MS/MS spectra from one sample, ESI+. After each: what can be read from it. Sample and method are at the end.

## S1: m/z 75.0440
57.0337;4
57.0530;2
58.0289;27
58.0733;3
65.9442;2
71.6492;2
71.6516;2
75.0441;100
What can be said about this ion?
Ion C3H7O2+, likely [M+H]+ of C3H6O2; structure open. It comes off at 13.8 min.

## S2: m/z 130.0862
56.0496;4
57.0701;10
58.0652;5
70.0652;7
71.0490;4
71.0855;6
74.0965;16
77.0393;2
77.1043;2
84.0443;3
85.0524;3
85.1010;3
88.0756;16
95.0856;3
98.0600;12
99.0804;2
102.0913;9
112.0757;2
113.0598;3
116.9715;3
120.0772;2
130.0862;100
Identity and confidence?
Ion C6H12NO2+, likely [M+H]+ of C6H11NO2; structure open. It comes off at 14.1 min.
Peak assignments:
56.0496 C3H6N+ (loss of C3H6O2)
57.0701 C4H9+ (loss of C2H3NO2)
58.0652 C3H8N+ (loss of C3H4O2)
70.0652 C4H8N+ (loss of C2H4O2)
71.0490 C4H7O+ (loss of C2H5NO)
71.0855 C5H11+ (loss of CHNO2)
74.0965 C4H12N+ (loss of C2O2)
77.0393 C6H5+ (loss of 2 H2O + NH3)
84.0443 C4H6NO+ (loss of C2H6O)
88.0756 C4H10NO+ (loss of C2H2O)
98.0600 C5H8NO+ (loss of CH4O)
102.0913 C5H12NO+ (loss of CO)
112.0757 C6H10NO+ (loss of H2O)
113.0598 C6H9O2+ (loss of NH3)
130.0862 precursor

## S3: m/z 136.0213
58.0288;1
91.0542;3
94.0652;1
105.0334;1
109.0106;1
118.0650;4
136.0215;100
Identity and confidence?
Tentative composition C7H6NS+. This spectrum alone may not be enough to confirm it. It comes off at 14.0 min.

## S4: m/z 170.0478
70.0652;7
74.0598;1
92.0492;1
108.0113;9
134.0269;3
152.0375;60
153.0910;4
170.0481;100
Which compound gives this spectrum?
Tentatively 2-(2-hydroxyethylamino)ethanesulfonic acid, O=S(=O)(O)CCNCCO (C4H11NO4S, [M+H]+). Class: Organic sulfonic acids and derivatives. It comes off at 13.7 min.
Peak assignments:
70.0652 C4H8N+ (loss of H4O4S)
108.0113 C2H6NO2S+ (loss of C2H6O2)
134.0269 C4H8NO2S+ (loss of 2 H2O)
152.0375 C4H10NO3S+ (loss of H2O)
170.0481 precursor
Possible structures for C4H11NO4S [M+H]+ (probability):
58% 2-(2-hydroxyethylamino)ethanesulfonic acid, O=S(=O)(O)CCNCCO
42% something else

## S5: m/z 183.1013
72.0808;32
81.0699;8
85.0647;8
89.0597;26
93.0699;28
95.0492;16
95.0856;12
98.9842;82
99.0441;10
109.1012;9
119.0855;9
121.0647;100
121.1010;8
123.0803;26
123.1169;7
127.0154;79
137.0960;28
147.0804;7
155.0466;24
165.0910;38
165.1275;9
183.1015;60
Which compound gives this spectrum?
Ion C10H15O3+, likely [M+H]+ of C10H14O3; structure open. It comes off at 13.7 min.
Peak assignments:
81.0699 C6H9+ (loss of C4H6O3)
85.0647 C5H9O+ (loss of C5H6O2)
89.0597 C4H9O2+ (loss of C6H6O)
93.0699 C7H9+ (loss of C3H6O3)
95.0492 C6H7O+ (loss of C4H8O2)
95.0856 C7H11+ (loss of C3H4O3)
99.0441 C5H7O2+ (loss of C5H8O)
109.1012 C8H13+ (loss of C2H2O3)
119.0855 C9H11+ (loss of CH2O2 + H2O)
121.0647 C8H9O+ (loss of C2H6O2)
121.1010 C9H13+ (loss of CH2O3)
123.0803 C8H11O+ (loss of C2H4O2)
137.0960 C9H13O+ (loss of CH2O2)
147.0804 C10H11O+ (loss of 2 H2O)
165.0910 C10H13O2+ (loss of H2O)
183.1015 precursor

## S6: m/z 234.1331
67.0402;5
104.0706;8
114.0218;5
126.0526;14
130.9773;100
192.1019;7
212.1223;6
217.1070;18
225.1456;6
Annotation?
Tentative composition C10H20NO5+. This ion alone may not settle the call. It comes off at 14.0 min.

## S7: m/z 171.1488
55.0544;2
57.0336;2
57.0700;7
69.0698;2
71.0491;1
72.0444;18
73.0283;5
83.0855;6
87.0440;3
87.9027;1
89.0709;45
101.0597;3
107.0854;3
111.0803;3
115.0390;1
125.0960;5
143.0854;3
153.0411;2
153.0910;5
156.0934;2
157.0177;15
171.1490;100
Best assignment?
Tentatively 3-Cyclohexyl-1,1-dimethylurea, CN(C)C(=O)NC1CCCCC1 or a related isomer (C9H18N2O, [M+H]+). It comes off at 13.7 min.
Peak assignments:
55.0544 C4H7+ (loss of C5H12N2O)
57.0700 C4H9+ (loss of C5H10N2O)
69.0698 C5H9+ (loss of C4H10N2O)
72.0444 C3H6NO+ (loss of C6H13N)
83.0855 C6H11+ (loss of C3H8N2O)
89.0709 C3H9N2O+ (loss of C6H10)
107.0854 C8H11+ (loss of CH8N2O)
111.0803 C7H11O+ (loss of C2H8N2)
125.0960 C8H13O+ (loss of CH6N2)
171.1490 precursor
Possible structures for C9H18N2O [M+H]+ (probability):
29% 3-Cyclohexyl-1,1-dimethylurea, CN(C)C(=O)NC1CCCCC1
71% something else

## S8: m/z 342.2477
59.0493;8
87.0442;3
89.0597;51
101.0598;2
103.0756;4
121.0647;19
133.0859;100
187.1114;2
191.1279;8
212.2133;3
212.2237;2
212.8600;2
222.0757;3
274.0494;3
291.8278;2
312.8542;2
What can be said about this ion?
Ion C15H36NO7+, likely [M+NH4]+ of C15H32O7; structure open. Class: Organooxygen compounds. It comes off at 13.7 min.
Peak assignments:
59.0493 C3H7O+
89.0597 C4H9O2+
103.0756 C5H11O2+
121.0647 C8H9O+
133.0859 C6H13O3+
Possible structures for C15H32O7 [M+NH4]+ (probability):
6% CC(CO)OCC(C)OCC(C)OCCOCCOCCO (in silico)
6% CC(O)COC(C)COC(C)COCCOCCOCCO (in silico)
6% CCOCCOCCOCCOCCOCCOCCOC
82% something else

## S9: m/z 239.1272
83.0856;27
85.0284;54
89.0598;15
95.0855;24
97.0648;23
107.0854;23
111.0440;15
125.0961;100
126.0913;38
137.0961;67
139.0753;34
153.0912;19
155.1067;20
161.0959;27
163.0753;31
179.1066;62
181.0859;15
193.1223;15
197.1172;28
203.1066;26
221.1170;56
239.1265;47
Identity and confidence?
Ion C13H19O4+, likely [M+H]+ of C13H18O4; structure open. It comes off at 13.9 min.
Peak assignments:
83.0856 C6H11+ (loss of C7H8O4)
85.0284 C4H5O2+ (loss of C9H14O2)
89.0598 C4H9O2+ (loss of C9H10O2)
95.0855 C7H11+ (loss of C6H8O4)
97.0648 C6H9O+ (loss of C7H10O3)
107.0854 C8H11+ (loss of C5H8O4)
111.0440 C6H7O2+ (loss of C7H12O2)
125.0961 C8H13O+ (loss of C5H6O3)
137.0961 C9H13O+ (loss of C4H6O3)
139.0753 C8H11O2+ (loss of C5H8O2)
153.0912 C9H13O2+ (loss of C4H6O2)
155.1067 C9H15O2+ (loss of C4H4O2)
161.0959 C11H13O+ (loss of C2H6O3)
163.0753 C10H11O2+ (loss of C3H8O2)
179.1066 C11H15O2+ (loss of C2H4O2)
181.0859 C10H13O3+ (loss of C3H6O)
193.1223 C12H17O2+ (loss of CH2O2)
197.1172 C11H17O3+ (loss of C2H2O)
203.1066 C13H15O2+ (loss of 2 H2O)
221.1170 C13H17O3+ (loss of H2O)
239.1265 precursor

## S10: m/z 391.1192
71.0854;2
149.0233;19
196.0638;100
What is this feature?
Possibly a dimer of the ion at 196.0638. Tentative formulas, best first: C23H20ClN2O2+ (score 0.09, explains 88%). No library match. It comes off at 14.0 min.

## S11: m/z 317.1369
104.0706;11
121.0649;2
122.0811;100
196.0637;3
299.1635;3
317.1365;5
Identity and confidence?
Small ions: 122.0811 C4H12NO3+, 104.0706 C4H10NO2+. Tentative formulas, best first: C12H22N4O4P+ (score 0.11, explains 91%). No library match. It comes off at 14.0 min.

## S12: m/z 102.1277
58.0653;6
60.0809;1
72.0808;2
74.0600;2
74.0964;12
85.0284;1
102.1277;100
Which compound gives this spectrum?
Likely Triethylamine, CCN(CC)CC (C6H15N, [M+H]+). Class: Organonitrogen compounds. It comes off at 13.9 min.
Peak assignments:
58.0653 C3H8N+ (loss of C3H8)
60.0809 C3H10N+ (loss of C3H6)
72.0808 C4H10N+ (loss of C2H6)
74.0964 C4H12N+ (loss of C2H4)
102.1277 precursor
Possible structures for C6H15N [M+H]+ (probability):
76% Triethylamine, CCN(CC)CC
24% something else

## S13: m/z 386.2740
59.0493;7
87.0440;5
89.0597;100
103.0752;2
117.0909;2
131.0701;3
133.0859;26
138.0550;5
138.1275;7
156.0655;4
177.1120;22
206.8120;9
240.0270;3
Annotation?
Tentative composition C17H40NO8+. It comes off at 14.0 min.
Peak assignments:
59.0493 C3H7O+
87.0440 C4H7O2+
89.0597 C4H9O2+
133.0859 C6H13O3+
177.1120 C8H17O4+
Possible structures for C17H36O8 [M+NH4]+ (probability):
9% CC(O)COC(C)COC(C)COCCOCCOCCOCCO (in silico)
3% CC(CO)OCC(C)OCC(C)OCCOCCOCCOCCO (in silico)
88% something else

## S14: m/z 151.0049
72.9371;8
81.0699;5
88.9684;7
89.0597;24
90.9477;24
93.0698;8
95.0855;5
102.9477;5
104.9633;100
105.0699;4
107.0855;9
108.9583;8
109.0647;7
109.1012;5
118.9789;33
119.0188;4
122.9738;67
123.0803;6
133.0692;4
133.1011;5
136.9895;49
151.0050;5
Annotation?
Likely inorganic or metal-containing ion. It comes off at 13.8 min.

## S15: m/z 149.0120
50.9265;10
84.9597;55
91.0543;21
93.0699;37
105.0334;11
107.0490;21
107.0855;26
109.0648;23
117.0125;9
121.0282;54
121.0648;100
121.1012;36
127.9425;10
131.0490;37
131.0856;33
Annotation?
Formula: undetermined. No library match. It comes off at 13.7 min.

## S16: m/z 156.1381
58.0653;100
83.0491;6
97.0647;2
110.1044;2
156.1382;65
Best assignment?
[M+H]+ of C9H17NO; probably Triacetonamine, CC1(C)CC(=O)CC(C)(C)N1 or a near isomer. It comes off at 13.9 min.
Peak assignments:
58.0653 C3H8N+ (loss of C6H10O)
83.0491 C5H7O+ (loss of C4H11N)
156.1382 precursor
Possible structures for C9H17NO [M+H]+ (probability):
46% Triacetonamine, CC1(C)CC(=O)CC(C)(C)N1
54% something else

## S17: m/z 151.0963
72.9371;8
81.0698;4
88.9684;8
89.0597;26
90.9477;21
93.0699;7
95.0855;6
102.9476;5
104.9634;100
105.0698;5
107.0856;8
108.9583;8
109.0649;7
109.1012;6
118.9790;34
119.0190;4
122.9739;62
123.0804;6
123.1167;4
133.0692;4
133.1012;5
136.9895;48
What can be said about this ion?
Ion C6H15O4+, likely [M+H]+ of C6H14O4; structure open. Much of the strong signal is not assigned to this ion. It comes off at 13.9 min.

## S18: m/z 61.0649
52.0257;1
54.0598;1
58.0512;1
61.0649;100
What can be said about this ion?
Ion C3H9O+, likely [M+H]+ of C3H8O; structure open. It comes off at 14.1 min.

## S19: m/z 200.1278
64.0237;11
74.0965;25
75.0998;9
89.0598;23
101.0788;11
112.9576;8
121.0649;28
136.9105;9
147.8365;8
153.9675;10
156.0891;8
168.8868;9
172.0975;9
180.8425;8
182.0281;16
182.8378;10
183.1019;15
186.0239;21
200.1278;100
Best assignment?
Ion formula C10H18NO3+; adduct and structure open. It comes off at 14.0 min.

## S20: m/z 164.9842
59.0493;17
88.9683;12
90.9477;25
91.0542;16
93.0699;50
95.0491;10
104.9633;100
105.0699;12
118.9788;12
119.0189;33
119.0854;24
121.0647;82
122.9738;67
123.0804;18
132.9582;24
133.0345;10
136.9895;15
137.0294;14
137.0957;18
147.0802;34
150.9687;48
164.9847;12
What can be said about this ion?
Likely iron adduct ion: FeC3H9O4+. It comes off at 13.8 min.

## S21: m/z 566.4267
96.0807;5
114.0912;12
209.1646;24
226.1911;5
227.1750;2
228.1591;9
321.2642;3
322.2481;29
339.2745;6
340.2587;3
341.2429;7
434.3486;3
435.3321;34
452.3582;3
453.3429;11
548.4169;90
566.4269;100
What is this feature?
Ion C30H56N5O5+, likely [M+H]+ of C30H55N5O5; structure open. It comes off at 13.8 min.
Peak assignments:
96.0807 C6H10N+
114.0912 C6H12NO+
209.1646 C12H21N2O+
226.1911 C12H24N3O+
228.1591 C12H22NO3+
322.2481 C18H32N3O2+
339.2745 C18H35N4O2+
341.2429 C18H33N2O4+
435.3321 C24H43N4O3+ (loss of C6H13NO2)
453.3429 C24H45N4O4+ (loss of C6H11NO)
548.4169 C30H54N5O4+ (loss of H2O)
566.4269 precursor
Possible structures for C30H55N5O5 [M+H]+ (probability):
45% O=C1CCCCCNC(=O)CCCCCNC(=O)CCCCCNC(=O)CCCCCNC(=O)CCCCCN1
55% something else

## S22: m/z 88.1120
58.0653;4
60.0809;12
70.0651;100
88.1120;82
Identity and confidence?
Ion C5H14N+, likely [M+H]+ of C5H13N; structure open. It comes off at 14.0 min.

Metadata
Mass spectrometer: Q Exactive HF
Preparation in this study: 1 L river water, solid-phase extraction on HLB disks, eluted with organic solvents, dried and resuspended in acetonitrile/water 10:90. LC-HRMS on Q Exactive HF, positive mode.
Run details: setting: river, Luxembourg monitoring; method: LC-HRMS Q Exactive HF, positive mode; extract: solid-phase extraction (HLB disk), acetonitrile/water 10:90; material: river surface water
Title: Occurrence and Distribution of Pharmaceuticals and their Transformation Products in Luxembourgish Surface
